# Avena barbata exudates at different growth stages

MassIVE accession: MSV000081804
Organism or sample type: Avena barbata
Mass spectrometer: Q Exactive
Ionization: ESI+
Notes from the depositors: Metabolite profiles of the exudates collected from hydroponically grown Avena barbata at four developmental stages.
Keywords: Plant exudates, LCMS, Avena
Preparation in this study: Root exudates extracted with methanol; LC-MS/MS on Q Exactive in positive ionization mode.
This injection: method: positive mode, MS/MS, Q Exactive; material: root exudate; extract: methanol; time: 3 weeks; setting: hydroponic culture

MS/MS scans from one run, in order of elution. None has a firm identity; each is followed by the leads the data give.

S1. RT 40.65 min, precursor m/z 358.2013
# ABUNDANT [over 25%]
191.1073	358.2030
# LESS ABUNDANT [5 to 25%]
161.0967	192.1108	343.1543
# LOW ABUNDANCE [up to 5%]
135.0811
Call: No confident match or formula.

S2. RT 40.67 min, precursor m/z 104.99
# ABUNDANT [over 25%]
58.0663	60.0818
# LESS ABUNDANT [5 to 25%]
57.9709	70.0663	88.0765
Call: No confident match or formula.

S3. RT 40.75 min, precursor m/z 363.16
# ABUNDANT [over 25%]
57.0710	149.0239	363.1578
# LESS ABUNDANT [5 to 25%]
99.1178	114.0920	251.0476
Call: Fragments with one fitting formula: 114.0920 C6H12NO+, 99.1178 C7H15+.
